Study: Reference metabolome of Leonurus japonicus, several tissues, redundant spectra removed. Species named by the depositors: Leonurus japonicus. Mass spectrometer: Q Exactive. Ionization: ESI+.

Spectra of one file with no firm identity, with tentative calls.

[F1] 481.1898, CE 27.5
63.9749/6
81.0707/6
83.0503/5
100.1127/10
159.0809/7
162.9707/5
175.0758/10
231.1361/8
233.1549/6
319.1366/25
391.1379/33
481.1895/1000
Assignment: Precursor loses C6H10O5 to 319.1366. By mass alone: 100.1127 C6H14N+. No confident formula. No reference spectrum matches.

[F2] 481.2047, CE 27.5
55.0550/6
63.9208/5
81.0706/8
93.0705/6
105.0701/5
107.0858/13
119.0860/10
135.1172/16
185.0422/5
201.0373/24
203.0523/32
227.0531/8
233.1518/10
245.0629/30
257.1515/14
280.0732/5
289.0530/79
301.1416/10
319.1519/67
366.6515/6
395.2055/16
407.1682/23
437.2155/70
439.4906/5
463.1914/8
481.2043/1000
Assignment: Precursor loses CO2 to 437.2155, C3H2O3 to 395.2055, C6H10O5 to 319.1519, C6H12O6 to 301.1416. Tentative formulas, best first: C22H34NaO10+, score 0.64. If right, neutral C22H34O10, [M+Na]+. Assuming C22H34NaO10+: assigned ions: 437.2155 C21H34NaO8+, 319.1519 C16H24NaO5+, 289.0530 C9H14NaO9+, 245.0629 C8H14NaO7+, 203.0523 C6H12NaO6+, 201.0373 C6H10NaO6+. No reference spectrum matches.

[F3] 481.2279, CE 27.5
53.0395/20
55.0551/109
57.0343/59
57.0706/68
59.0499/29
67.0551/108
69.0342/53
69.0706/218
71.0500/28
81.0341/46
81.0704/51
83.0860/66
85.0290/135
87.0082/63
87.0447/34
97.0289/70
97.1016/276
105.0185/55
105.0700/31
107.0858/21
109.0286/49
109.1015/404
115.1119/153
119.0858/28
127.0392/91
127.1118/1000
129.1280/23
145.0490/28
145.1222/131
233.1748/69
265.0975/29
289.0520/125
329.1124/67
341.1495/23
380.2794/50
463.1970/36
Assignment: C21H37O12+; most likely C21H36O12 as [M+H]+. No structure assigned. Confidence 0.82.

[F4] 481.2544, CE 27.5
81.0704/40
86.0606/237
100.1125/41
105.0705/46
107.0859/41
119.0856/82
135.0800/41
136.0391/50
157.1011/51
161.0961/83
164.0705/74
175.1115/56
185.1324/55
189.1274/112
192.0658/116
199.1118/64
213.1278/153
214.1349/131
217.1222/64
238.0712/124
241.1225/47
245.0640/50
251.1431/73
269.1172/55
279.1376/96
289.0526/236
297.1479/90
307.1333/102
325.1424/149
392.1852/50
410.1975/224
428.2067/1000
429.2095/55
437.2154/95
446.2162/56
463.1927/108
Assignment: By mass alone: 157.1011 C12H13+, 119.0856 C9H11+, 86.0606 C4H8NO+. No confident formula. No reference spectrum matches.

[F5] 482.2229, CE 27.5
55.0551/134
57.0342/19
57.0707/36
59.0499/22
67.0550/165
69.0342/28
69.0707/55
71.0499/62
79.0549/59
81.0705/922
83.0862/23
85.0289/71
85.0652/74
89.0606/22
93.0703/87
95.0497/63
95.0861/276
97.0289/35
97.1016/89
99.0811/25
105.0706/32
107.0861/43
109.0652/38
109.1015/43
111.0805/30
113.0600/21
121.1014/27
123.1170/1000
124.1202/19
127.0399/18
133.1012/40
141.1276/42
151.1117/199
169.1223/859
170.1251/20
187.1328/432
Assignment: By mass alone: 169.1223 C10H17O2+, 123.1170 C9H15+, 81.0705 C6H9+. Tentative formulas, best first: C20H36NO12+, score 0.81. If right, neutral C20H32O12, [M+NH4]+. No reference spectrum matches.

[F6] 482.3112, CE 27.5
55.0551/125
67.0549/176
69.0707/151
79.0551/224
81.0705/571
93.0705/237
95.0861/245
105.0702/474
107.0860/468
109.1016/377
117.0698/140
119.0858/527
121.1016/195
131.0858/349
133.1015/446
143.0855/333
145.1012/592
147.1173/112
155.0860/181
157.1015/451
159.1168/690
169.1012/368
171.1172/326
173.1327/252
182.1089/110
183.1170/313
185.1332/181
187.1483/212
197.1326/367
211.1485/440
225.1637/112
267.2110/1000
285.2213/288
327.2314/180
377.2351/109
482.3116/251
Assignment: Tentative formulas, best first: C26H44NO7+, score 0.89. Assuming C26H44NO7+: assigned ions: 159.1168 C12H15+, 145.1012 C11H13+, 81.0705 C6H9+. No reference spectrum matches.

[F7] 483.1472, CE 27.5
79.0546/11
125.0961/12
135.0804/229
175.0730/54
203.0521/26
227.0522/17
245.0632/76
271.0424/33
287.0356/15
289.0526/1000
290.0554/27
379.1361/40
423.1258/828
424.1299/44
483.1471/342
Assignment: Precursor loses C2H4O2 to 423.1258. By mass alone: 135.0804 C9H11O+. No confident formula. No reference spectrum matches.

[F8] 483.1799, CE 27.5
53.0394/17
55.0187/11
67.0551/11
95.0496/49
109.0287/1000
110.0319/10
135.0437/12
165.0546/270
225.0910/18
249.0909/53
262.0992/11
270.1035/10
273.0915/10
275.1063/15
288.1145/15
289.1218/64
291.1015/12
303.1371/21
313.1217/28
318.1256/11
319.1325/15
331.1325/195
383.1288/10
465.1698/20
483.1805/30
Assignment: By mass alone: 109.0287 C6H5O2+. Tentative formulas, best first: C30H27O6+, score 0.84; C22H31N2O8S+, score 0.13. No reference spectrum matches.

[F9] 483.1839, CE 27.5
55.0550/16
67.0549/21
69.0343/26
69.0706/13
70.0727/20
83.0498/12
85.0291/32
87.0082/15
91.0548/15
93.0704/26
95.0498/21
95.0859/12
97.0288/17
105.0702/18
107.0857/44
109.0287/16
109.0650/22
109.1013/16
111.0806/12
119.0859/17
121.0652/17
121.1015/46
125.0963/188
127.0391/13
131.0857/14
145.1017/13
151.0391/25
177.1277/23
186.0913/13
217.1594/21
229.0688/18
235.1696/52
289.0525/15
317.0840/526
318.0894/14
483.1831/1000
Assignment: By mass alone: 125.0963 C8H13O+, 121.1015 C9H13+, 107.0857 C8H11+. Tentative formulas, best first: C21H32NaO11+, score 0.48; C27H31O6S+, score 0.36. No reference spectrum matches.

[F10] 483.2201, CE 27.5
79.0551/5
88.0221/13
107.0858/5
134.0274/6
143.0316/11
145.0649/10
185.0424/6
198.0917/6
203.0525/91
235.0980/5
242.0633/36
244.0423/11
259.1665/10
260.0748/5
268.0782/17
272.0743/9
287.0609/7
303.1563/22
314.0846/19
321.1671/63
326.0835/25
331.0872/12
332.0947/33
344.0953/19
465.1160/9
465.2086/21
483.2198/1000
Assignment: Precursor loses C6H10O5 to 321.1671, C6H12O6 to 303.1563. By mass alone: 107.0858 C8H11+. No confident formula. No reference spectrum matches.

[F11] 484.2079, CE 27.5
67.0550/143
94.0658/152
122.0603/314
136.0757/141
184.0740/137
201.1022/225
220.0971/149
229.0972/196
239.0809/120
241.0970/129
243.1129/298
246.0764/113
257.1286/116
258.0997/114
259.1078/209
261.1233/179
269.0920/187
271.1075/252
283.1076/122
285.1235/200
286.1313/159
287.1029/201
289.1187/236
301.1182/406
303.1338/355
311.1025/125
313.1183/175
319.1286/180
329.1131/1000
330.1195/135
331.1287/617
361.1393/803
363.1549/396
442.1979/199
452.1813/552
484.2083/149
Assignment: Precursor loses CH4O to 452.1813, C2H2O to 442.1979. Main product ions: 361.1393 C18H21N2O6+, 331.1287 C17H19N2O5+, 329.1131 C17H17N2O5+. C25H30N3O7+; most likely C25H29N3O7 as [M+H]+. No structure assigned. Confidence 0.83.

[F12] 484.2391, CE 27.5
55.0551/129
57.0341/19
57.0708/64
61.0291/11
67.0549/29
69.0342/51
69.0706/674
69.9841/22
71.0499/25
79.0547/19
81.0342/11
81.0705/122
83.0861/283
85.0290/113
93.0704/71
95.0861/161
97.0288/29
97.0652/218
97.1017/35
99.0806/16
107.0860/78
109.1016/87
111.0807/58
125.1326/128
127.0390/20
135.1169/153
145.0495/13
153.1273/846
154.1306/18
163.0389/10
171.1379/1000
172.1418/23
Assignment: Fragments: 171.1379 C10H19O2+, 153.1273 C10H17O+, 97.0652 C6H9O+, 95.0861 C7H11+, 83.0861 C6H11+, 69.0706 C5H9+. Best ion formula, uncertain: C20H38NO12+. Confidence 0.62.

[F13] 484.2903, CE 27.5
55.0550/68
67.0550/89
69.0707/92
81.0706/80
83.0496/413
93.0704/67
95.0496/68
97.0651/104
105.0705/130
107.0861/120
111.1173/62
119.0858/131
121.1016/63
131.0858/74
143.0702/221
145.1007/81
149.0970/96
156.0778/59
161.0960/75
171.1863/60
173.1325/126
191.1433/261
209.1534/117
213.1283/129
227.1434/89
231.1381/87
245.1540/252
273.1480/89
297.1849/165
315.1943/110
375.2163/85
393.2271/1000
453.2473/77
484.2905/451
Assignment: Precursor loses C3H9NO2 to 393.2271. Fragment formulas: 393.2271 C22H33O6+, 83.0496 C5H7O+. Best ion formula, uncertain: C25H42NO8+. Confidence 0.83.
Ranked candidates for C25H38O8 [M+NH4]+: C=C(C(CC(O)C(C)(C)O)OC(=O)C(C)=CC)C1CC2OC2(C)C(OC(=O)C(C)=CC)C1O: 0.10; C=C(C(O)CC(OC(=O)C(C)=CC)C(C)(C)O)C1CC2OC2(C)C(OC(=O)C(C)=CC)C1O: 0.03; none of these: 0.87

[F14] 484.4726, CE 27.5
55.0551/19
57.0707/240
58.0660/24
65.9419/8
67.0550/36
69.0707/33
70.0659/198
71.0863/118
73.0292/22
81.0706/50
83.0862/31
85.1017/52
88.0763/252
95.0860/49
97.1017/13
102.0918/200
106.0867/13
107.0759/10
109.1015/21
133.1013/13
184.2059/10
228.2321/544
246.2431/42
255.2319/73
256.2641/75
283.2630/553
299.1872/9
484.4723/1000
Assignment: Fragment formulas: 283.2630 C18H35O2+, 228.2321 C14H30NO+, 88.0763 C4H10NO+. Best ion formula, uncertain: C30H62NO3+. Confidence 0.75.

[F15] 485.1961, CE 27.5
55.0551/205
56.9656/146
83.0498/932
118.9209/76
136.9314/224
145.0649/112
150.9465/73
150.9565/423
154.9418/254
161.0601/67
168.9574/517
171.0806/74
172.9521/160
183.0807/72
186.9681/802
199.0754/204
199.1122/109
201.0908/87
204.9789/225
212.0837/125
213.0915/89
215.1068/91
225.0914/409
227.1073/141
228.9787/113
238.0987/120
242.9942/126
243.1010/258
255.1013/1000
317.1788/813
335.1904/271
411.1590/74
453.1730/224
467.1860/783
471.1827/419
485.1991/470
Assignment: Precursor loses H2O to 467.1860. Peaks explained: 467.1860 C30H27O5+, 255.1013 C16H15O3+, 83.0498 C5H7O+. Best ion formula, uncertain: C30H29O6+.

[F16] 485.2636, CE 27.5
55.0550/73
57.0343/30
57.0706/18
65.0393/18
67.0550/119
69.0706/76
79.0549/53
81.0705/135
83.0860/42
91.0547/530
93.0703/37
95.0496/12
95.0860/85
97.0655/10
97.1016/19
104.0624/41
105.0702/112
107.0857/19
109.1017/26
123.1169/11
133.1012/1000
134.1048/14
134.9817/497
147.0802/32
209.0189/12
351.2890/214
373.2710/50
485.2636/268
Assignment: Tentative formulas, best first: C23H43NaO7P+, score 0.56. If right, neutral C23H43O7P, [M+Na]+. Assuming C23H43NaO7P+: peaks explained: 351.2890 C22H39O3+, 134.9817 CH5NaO4P+, 133.1012 C10H13+, 91.0547 C7H7+. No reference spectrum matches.
